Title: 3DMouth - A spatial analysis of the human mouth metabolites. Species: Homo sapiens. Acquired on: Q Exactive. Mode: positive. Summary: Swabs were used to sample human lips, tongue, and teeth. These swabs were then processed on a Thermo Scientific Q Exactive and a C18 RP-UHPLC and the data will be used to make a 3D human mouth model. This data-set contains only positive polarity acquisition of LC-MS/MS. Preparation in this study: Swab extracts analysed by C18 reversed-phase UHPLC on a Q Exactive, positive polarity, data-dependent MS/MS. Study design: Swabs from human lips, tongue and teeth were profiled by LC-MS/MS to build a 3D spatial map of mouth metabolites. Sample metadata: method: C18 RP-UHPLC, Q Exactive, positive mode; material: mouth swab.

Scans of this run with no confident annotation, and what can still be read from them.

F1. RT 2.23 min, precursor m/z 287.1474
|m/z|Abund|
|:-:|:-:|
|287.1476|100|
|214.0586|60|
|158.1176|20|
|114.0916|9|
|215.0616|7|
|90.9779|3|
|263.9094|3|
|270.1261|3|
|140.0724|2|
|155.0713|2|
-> Best ion formula, uncertain: C13H20N4NaO2+. Another ion of the same compound would help confirm this.
Peaks:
- 287.1476 precursor
- 214.0586 C9H9N3NaO2+ loss of C4H11N
- 158.1176 C8H16NO2+ loss of C5H4N3Na
- 114.0916 C6H12NO+ loss of C7H8N3NaO
- 90.9779 C3NaO2+ loss of C10H20N4

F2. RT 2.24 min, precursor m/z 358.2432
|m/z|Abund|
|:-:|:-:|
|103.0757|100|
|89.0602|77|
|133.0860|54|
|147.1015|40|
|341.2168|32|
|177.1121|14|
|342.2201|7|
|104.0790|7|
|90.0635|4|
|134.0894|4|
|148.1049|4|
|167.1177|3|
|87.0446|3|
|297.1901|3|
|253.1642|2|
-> Likely COCCOCCOCCOCCOCCOCCOCCO (C15H32O8, [M+NH4]+). Likely class: Organooxygen compounds.
Peaks:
- 341.2168 C15H33O8+ loss of NH3
- 177.1121 C8H17O4+ loss of C7H19NO4
- 147.1015 C7H15O3+ from *CCOCCOCCOC
- 103.0757 C5H11O2+ from *CCOCCOC
- 89.0602 C4H9O2+
Chance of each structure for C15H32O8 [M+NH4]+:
- 0.76 COCCOCCOCCOCCOCCOCCOCCO
- 0.24 something else

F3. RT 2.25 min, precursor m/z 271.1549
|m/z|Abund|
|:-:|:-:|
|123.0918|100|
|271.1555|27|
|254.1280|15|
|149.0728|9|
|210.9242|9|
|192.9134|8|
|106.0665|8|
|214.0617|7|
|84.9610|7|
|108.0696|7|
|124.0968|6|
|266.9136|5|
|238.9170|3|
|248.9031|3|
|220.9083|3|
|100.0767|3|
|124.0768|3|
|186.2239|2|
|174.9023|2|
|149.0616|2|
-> Likely formula C15H18N4O ([M+H]+, ion C15H19N4O+). Likely class: Benzene and substituted derivatives.
Peaks:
- 271.1555 precursor
- 254.1280 C15H16N3O+ loss of NH3
- 149.0728 C8H9N2O+ loss of C7H10N2
- 123.0918 C7H11N2+ loss of C8H8N2O
- 106.0665 C7H8N+ loss of C8H11N3O
Chance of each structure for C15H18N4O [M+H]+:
- 0.19 1,3-bis(5-amino-2-methylphenyl)urea, Cc1ccc(N)cc1NC(=O)Nc1cc(N)ccc1C
- 0.09 1,3-bis(3-amino-4-methylphenyl)urea, Cc1ccc(NC(=O)Nc2ccc(C)c(N)c2)cc1N
- 0.72 something else

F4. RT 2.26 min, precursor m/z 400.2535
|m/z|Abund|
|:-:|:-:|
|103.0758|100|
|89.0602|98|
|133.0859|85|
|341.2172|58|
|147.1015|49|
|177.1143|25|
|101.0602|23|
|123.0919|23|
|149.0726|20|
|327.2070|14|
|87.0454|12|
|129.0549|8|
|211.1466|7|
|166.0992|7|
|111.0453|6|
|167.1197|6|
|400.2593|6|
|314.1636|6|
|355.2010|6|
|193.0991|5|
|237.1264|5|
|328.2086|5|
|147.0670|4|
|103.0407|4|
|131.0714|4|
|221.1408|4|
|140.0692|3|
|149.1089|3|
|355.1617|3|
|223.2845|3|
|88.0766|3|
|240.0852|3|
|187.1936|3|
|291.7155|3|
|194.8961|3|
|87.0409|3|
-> Likely formula C17H34O9 ([M+NH4]+, ion C17H38NO9+). A better scan would help confirm this.
Peaks:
- 400.2593 precursor
- 355.2010 C15H31O9+ loss of C2H7N
- 341.2172 C15H33O8+ loss of C2H5NO
- 211.1466 C16H19+ loss of CH19NO9
- 177.1143 C8H17O4+
- 147.1015 C7H15O3+
- 147.0670 C6H11O4+
- 129.0549 C6H9O3+
- 111.0453 C6H7O2+
- 103.0758 C5H11O2+
- 103.0407 C4H7O3+
- 101.0602 C5H9O2+
- 89.0602 C4H9O2+
- 87.0454 C4H7O2+

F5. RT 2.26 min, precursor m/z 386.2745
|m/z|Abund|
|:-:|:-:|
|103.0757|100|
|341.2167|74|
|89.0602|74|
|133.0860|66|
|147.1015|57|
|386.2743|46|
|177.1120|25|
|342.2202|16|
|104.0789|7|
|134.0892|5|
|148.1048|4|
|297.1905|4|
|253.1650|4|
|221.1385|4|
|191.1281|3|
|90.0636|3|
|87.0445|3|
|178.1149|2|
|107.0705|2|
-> Best ion formula, uncertain: C17H40NO8+.
Peaks:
- 386.2743 precursor
- 341.2167 C15H33O8+ loss of C2H7N
- 177.1120 C8H17O4+
- 147.1015 C7H15O3+
- 103.0757 C5H11O2+
- 89.0602 C4H9O2+

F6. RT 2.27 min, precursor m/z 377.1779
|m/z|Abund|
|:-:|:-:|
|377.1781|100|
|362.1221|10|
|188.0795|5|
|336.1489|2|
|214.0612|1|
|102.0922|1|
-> Ion formula C15H30NaO9+; adduct and structure open. Another ion of the same compound would help confirm this.

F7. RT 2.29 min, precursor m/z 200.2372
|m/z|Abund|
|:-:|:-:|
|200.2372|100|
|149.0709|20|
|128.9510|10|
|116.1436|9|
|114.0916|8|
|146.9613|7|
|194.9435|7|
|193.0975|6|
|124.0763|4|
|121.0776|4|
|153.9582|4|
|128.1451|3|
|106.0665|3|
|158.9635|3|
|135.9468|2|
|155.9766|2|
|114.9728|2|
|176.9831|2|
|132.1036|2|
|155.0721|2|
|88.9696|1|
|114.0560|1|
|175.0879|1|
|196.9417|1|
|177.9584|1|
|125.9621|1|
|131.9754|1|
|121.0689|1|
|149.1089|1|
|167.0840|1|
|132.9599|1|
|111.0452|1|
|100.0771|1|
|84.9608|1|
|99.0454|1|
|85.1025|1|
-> Best ion formula, uncertain: C13H30N+. A better scan would help confirm this.

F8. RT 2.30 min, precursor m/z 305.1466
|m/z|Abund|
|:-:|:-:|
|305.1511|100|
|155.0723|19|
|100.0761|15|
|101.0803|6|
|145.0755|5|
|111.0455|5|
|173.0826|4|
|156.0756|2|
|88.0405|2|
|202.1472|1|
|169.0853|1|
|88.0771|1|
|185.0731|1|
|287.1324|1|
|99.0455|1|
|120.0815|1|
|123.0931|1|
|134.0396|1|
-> Likely formula C14H22N2O4 ([M+Na]+, ion C14H22N2NaO4+). Likely class: Benzene and substituted derivatives. Another ion of the same compound would help confirm this.
Peaks:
- 305.1511 precursor
- 185.0731 C11H9N2O+ loss of C3H13NaO3
- 123.0931 C7H11N2+ loss of C7H11NaO4
- 120.0815 C8H10N+ loss of C6H12NNaO4
- 111.0455 C6H7O2+ loss of C8H15N2NaO2
- 100.0761 C5H10NO+
- 99.0455 C5H7O2+
- 88.0771 C4H10NO+
- 88.0405 C3H6NO2+

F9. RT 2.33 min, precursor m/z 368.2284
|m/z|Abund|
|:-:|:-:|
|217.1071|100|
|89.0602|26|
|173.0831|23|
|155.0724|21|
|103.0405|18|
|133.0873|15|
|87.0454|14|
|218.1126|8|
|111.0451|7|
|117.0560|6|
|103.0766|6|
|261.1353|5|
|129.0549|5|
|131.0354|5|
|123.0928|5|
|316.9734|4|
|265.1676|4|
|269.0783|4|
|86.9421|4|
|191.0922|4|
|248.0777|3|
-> Small ions: 89.0602 C4H9O2+, 87.0454 C4H7O2+. Possible markers: 89.0602 (polyethylene glycol unit). No formula scored well. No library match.

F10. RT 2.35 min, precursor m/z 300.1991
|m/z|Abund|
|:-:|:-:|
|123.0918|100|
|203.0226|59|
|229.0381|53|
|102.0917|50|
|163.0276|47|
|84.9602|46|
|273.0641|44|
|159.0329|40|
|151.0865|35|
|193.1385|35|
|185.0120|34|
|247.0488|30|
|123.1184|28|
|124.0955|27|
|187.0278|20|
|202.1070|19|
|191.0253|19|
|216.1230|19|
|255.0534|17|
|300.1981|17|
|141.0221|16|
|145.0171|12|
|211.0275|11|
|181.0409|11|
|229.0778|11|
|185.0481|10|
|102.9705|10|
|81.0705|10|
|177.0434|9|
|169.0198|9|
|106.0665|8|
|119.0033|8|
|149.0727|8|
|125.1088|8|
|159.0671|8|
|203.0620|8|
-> Best ion formula, uncertain: C12H30NO7+. This spectrum alone may not be enough to confirm it. Much of the strong signal is not assigned to this ion.

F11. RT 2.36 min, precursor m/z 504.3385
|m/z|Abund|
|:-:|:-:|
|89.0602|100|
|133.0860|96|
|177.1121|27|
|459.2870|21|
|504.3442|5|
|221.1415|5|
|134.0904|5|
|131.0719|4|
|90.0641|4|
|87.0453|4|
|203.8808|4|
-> [M+NH4]+ of C22H46O11; best candidate, uncertain: CCOCCOCCOCCOCCOCCOCCOCCOCCOCCOCCO. Likely class: Organooxygen compounds.
Peaks:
- 504.3442 precursor
- 177.1121 C8H17O4+
- 89.0602 C4H9O2+
Chance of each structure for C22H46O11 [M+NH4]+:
- 0.64 CCOCCOCCOCCOCCOCCOCCOCCOCCOCCOCCO
- 0.03 OCCOCCOCCOCCOCCCCOCCOCCOCCOCCOCCO
- 0.33 something else

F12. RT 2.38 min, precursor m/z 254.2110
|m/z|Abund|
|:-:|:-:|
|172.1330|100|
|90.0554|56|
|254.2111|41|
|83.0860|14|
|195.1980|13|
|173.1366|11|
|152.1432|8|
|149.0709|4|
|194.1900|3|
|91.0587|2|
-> Best ion formula, uncertain: C15H28NO2+.
Peaks:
- 254.2111 precursor
- 172.1330 C9H18NO2+ loss of C6H10
- 152.1432 C10H18N+ loss of C5H10O2
- 90.0554 C3H8NO2+ loss of C12H20
- 83.0860 C6H11+ loss of C9H17NO2

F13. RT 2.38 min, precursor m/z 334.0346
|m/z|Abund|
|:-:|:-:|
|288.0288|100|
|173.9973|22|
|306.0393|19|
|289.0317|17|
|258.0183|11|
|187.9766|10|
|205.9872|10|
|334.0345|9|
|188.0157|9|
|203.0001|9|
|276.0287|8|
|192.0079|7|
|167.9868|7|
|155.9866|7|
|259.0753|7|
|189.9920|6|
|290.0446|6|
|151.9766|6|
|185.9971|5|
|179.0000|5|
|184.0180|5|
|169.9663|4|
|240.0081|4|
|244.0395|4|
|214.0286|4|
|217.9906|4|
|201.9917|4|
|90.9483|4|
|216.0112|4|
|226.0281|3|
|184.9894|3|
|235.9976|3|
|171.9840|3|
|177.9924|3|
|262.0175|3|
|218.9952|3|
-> Likely iron adduct ion: FeC11H18O8+.

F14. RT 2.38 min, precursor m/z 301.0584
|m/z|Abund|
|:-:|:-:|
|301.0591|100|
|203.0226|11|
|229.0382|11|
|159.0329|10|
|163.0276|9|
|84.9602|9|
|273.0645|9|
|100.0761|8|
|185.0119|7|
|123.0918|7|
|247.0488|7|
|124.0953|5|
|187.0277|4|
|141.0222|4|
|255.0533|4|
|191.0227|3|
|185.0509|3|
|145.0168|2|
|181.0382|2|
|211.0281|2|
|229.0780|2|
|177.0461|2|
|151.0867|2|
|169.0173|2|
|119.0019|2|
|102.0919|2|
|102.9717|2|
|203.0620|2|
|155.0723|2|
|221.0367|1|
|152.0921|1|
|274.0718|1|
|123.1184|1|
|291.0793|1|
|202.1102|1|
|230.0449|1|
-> Reads as metal adduct ion.

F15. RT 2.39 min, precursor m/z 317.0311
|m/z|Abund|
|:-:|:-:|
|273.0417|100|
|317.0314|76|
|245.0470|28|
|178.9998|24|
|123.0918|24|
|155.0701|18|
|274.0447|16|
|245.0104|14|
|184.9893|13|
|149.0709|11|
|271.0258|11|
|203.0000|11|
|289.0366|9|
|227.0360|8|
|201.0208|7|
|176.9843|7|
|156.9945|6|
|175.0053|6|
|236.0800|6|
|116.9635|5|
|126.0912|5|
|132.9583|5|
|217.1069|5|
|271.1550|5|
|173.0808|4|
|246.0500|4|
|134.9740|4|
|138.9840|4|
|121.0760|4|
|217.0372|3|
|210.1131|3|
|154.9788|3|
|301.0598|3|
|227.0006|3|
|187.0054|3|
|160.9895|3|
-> Losses from the precursor: CO2 to 273.0417, CH2O2 to 271.0258, C5H8O4 to 184.9893. No formula scored well. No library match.

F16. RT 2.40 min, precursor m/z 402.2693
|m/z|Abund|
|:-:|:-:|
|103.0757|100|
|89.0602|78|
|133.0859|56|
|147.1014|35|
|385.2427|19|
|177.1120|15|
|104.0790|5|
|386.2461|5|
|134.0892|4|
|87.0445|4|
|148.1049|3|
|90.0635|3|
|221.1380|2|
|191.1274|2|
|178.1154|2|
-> Likely COCCOCCOCCOCCOCCOCCOCCOCCO (C17H36O9, [M+NH4]+). Likely class: Organooxygen compounds.
Peaks:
- 385.2427 C17H37O9+ loss of NH3
- 177.1120 C8H17O4+
- 147.1014 C7H15O3+ from *CCOCCOCCOC
- 103.0757 C5H11O2+ from *CCOCCOC
- 89.0602 C4H9O2+
Chance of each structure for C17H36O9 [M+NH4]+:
- 0.77 COCCOCCOCCOCCOCCOCCOCCOCCO
- 0.23 something else
